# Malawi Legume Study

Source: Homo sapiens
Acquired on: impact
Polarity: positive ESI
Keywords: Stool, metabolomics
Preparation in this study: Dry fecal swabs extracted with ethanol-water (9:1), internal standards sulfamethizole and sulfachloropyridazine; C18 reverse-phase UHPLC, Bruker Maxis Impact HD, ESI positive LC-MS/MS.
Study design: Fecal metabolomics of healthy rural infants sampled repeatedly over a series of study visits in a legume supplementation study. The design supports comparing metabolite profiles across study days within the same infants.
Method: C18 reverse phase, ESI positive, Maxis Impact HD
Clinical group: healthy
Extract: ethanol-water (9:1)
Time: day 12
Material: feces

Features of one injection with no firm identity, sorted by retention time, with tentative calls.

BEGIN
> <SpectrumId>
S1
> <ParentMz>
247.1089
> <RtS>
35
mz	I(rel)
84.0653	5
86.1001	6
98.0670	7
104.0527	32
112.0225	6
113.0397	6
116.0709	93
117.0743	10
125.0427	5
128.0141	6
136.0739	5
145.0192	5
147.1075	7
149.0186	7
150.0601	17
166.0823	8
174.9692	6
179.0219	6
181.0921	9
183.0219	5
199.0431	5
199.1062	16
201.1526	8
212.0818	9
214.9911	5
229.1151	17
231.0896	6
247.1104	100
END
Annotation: Best ion formula, uncertain: C10H19N2O3S+. A better scan would help confirm this. Confidence 0.70.
Annotated peaks: m/z 104.0527 C4H10NS+; m/z 112.0225 C5H6NS+; m/z 116.0709 C5H10NO2+; m/z 125.0427 C7H9S+; m/z 136.0739 C8H10NO+; m/z 199.1062 C9H15N2O3+ (loss of CH4S); m/z 247.1104 C10H19N2O3S+ precursor
Candidates for C10H18N2O3S [M+H]+, with the chance of each: Methionylproline, CSCCC(N)C(=O)N1CCCC1C(=O)O: 25%; not listed: 75%

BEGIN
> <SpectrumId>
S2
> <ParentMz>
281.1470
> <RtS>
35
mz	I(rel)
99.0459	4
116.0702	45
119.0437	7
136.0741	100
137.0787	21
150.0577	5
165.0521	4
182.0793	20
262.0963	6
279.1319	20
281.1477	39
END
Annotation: C14H21N2O4+; most likely C14H20N2O4 as [M+H]+. No structure assigned. Class: Carboxylic acids and derivatives. Confidence 0.80.
Annotated peaks: m/z 116.0702 C5H10NO2+; m/z 119.0437 C3H7N2O3+; m/z 136.0741 C8H10NO+; m/z 165.0521 C9H9O3+; m/z 182.0793 C9H12NO3+ (loss of C5H9NO); m/z 281.1477 C14H21N2O4+ precursor

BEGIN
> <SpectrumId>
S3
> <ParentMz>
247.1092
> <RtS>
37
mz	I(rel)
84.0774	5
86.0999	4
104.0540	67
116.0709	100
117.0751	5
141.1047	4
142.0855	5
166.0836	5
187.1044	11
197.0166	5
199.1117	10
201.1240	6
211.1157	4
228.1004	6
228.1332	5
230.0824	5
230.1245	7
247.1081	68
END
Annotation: Best ion formula, uncertain: C10H19N2O3S+. A better scan would help confirm this. Confidence 0.72.
Annotated peaks: m/z 104.0540 C4H10NS+; m/z 116.0709 C5H10NO2+; m/z 142.0855 C7H12NO2+; m/z 201.1240 C9H17N2O3+ (loss of CH2S); m/z 230.0824 C10H16NO3S+ (loss of NH3); m/z 247.1081 C10H19N2O3S+ precursor
Candidates for C10H18N2O3S [M+H]+, with the chance of each: Methionylproline, CSCCC(N)C(=O)N1CCCC1C(=O)O: 25%; not listed: 75%

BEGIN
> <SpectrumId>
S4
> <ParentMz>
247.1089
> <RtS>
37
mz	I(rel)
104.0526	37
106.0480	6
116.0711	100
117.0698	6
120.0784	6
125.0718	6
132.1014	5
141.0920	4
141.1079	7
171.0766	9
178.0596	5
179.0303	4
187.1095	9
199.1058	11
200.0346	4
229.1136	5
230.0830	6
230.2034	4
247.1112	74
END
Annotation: Best ion formula, uncertain: C10H19N2O3S+. Class: Carboxylic acids and derivatives. Confidence 0.62.
Annotated peaks: m/z 104.0526 C4H10NS+; m/z 106.0480 C3H8NO3+; m/z 116.0711 C5H10NO2+; m/z 117.0698 C9H9+; m/z 125.0718 C6H9N2O+; m/z 132.1014 C6H14NO2+; m/z 141.0920 C8H13O2+; m/z 171.0766 C7H11N2O3+ (loss of C3H8S); m/z 199.1058 C9H15N2O3+ (loss of CH4S); m/z 230.0830 C10H16NO3S+ (loss of NH3); m/z 247.1112 C10H19N2O3S+ precursor
Candidates for C10H18N2O3S [M+H]+, with the chance of each: Methionylproline, CSCCC(N)C(=O)N1CCCC1C(=O)O: 39%; not listed: 61%

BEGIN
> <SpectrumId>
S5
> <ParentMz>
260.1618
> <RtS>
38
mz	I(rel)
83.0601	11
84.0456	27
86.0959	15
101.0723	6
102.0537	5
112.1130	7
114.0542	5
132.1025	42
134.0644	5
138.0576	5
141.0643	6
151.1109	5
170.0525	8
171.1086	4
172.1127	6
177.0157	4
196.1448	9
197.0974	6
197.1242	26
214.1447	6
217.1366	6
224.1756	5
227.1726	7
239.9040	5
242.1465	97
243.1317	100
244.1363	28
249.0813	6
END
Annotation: Composition C11H22N3O4+; not identified further. A better scan would help confirm this. Confidence 0.95.
Annotated peaks: m/z 83.0601 C4H7N2+; m/z 84.0456 C4H6NO+; m/z 86.0959 C5H12N+; m/z 101.0723 C4H9N2O+; m/z 102.0537 C4H8NO2+; m/z 112.1130 C7H14N+; m/z 114.0542 C5H8NO2+; m/z 132.1025 C6H14NO2+; m/z 141.0643 C6H9N2O2+; m/z 151.1109 C10H15O+; m/z 196.1448 C10H18N3O+ (loss of CH2O2 + H2O); m/z 242.1465 C11H20N3O3+ (loss of H2O); m/z 243.1317 C11H19N2O4+ (loss of NH3)

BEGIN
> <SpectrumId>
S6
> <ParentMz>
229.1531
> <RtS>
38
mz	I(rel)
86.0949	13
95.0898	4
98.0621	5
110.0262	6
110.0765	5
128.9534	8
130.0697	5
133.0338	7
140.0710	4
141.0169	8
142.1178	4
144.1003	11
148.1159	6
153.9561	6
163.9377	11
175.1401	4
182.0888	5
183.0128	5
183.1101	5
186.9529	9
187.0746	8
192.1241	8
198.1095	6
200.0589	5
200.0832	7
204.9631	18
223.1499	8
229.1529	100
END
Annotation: Composition C11H21N2O3+; not identified further. A better scan would help confirm this.

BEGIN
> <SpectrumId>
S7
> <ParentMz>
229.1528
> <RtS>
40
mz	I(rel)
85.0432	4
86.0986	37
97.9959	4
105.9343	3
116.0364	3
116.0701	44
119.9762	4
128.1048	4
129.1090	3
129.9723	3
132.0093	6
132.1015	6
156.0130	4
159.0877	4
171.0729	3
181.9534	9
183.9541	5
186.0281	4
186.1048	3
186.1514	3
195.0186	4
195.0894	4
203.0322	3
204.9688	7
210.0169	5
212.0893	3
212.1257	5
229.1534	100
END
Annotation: Best ion formula, uncertain: C11H21N2O3+.

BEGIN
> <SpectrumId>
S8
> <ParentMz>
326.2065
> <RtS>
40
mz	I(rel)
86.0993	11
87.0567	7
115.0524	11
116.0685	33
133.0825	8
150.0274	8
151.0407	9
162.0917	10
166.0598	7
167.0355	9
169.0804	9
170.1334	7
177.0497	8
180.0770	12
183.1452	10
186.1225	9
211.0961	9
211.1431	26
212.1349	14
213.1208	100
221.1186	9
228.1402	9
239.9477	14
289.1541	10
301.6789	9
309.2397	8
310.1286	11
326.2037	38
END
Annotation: Best ion formula, uncertain: C16H28N3O4+. Confidence 0.58.
Annotated peaks: m/z 87.0567 C3H7N2O+; m/z 115.0524 C9H7+; m/z 116.0685 C5H10NO2+; m/z 150.0274 C6H4N3O2+; m/z 162.0917 C10H12NO+; m/z 166.0598 C7H8N3O2+; m/z 180.0770 C8H10N3O2+; m/z 186.1225 C8H16N3O2+; m/z 211.0961 C11H15O4+; m/z 211.1431 C11H19N2O2+; m/z 213.1208 C10H17N2O3+; m/z 221.1186 C13H17O3+; m/z 228.1402 C15H18NO+ (loss of CH10N2O3); m/z 326.2037 C16H28N3O4+ precursor
Candidates for C16H27N3O4 [M+H]+, with the chance of each: Ile-Pro-Pro, CCC(C)C(N)C(=O)N1CCCC1C(=O)N1CCCC1C(=O)O: 39%; Leu-Pro-Pro, CC(C)CC(N)C(=O)N1CCCC1C(=O)N1CCCC1C(=O)O: 11%; not listed: 50%

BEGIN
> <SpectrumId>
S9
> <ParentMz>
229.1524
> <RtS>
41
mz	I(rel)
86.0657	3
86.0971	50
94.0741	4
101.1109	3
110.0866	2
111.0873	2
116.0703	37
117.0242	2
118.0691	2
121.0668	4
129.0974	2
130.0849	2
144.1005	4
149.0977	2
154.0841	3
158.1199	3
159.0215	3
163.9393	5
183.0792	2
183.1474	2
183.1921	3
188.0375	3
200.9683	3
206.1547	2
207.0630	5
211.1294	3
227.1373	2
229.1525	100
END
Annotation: C11H21N2O3+; most likely C11H20N2O3 as [M+H]+. No structure assigned. Class: Carboxylic acids and derivatives. Confidence 0.79.
Annotated peaks: m/z 86.0971 C5H12N+; m/z 116.0703 C5H10NO2+; m/z 130.0849 C6H12NO2+ (loss of C5H9NO); m/z 144.1005 C7H14NO2+ (loss of C4H7NO); m/z 154.0841 C8H12NO2+ (loss of C3H9NO); m/z 183.1474 C10H19N2O+ (loss of CH2O2); m/z 229.1525 C11H21N2O3+ precursor
Candidates for C11H20N2O3 [M+H]+, with the chance of each: Leucylproline, CC(C)CC(N)C(=O)N1CCCC1C(=O)O: 14%; H-Ile-Pro-OH, CCC(C)C(N)C(=O)N1CCCC1C(=O)O: 10%; not listed: 76%

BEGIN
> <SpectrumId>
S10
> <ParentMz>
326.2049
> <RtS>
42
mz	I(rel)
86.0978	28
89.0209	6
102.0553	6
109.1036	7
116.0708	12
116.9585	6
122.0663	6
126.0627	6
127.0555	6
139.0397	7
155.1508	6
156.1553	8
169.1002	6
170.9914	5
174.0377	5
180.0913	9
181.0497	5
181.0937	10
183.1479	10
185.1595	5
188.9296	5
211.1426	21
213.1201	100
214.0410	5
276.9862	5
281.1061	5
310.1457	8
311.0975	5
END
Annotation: C16H28N3O4+; most likely C16H27N3O4 as [M+H]+. No structure assigned.

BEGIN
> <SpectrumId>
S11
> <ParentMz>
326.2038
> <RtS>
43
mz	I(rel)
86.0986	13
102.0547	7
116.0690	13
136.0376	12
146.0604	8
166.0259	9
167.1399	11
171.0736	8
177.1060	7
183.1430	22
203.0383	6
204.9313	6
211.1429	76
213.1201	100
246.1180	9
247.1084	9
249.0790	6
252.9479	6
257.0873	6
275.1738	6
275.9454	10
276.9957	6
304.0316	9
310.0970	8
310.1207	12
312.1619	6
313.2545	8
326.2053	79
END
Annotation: Best ion formula, uncertain: C16H28N3O4+.

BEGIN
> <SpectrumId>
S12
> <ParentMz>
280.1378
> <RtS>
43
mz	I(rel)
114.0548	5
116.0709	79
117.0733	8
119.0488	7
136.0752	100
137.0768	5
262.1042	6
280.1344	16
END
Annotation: Candidate ion formulas, none certain: C12H26NO2S2+, score 0.29; C15H22NO2S+, score 0.09. Small ions: 116.0709 C5H10NO2+.

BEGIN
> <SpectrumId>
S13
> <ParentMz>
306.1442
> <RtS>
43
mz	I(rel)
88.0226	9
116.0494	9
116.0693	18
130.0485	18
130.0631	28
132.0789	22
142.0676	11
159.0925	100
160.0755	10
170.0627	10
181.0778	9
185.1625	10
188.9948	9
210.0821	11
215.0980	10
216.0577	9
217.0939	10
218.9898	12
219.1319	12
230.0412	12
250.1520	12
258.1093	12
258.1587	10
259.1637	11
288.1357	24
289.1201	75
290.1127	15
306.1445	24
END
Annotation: Best ion formula, uncertain: C15H20N3O4+. Class: Carboxylic acids and derivatives. Confidence 0.80.
Annotated peaks: m/z 116.0494 C8H6N+; m/z 116.0693 C5H10NO2+; m/z 130.0485 C5H8NO3+; m/z 130.0631 C9H8N+; m/z 132.0789 C9H10N+; m/z 159.0925 C10H11N2+; m/z 160.0755 C10H10NO+; m/z 217.0939 C12H13N2O2+ (loss of C3H7NO2); m/z 250.1520 C13H20N3O2+ (loss of C2O2); m/z 288.1357 C15H18N3O3+ (loss of H2O); m/z 289.1201 C15H17N2O4+ (loss of NH3); m/z 290.1127 C14H16N3O4+ (loss of CH4); m/z 306.1445 C15H20N3O4+ precursor
Candidates for C15H19N3O4 [M+H]+, with the chance of each: NC(Cc1c[nH]c2ccccc12)C(=O)NC(CCO)C(=O)O: 21%; tryptophylthreonine, CC(O)C(NC(=O)C(N)Cc1c[nH]c2ccccc12)C(=O)O: 10%; CC(CO)(NC(=O)C(N)Cc1c[nH]c2ccccc12)C(=O)O (in silico): 4%; COC(=O)C(CO)NC(=O)C(N)Cc1c[nH]c2ccccc12: 4%; not listed: 61%

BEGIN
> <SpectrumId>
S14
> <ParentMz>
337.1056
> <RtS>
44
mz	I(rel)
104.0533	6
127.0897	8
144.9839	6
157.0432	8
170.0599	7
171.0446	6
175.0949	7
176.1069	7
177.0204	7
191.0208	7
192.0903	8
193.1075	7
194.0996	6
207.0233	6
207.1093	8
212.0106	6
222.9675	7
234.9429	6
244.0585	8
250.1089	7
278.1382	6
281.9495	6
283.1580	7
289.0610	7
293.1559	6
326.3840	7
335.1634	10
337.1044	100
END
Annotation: Best ion formula, uncertain: C18H18NaO5+. This ion alone may not settle the call.

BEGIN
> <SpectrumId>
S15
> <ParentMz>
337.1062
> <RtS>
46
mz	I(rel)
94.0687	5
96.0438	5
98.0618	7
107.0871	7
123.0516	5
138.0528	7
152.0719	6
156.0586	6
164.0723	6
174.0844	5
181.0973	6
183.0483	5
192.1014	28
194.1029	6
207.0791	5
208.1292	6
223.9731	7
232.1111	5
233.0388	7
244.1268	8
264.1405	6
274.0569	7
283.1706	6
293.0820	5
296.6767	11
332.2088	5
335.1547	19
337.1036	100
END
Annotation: Best ion formula, uncertain: C18H18NaO5+. This ion alone may not settle the call.
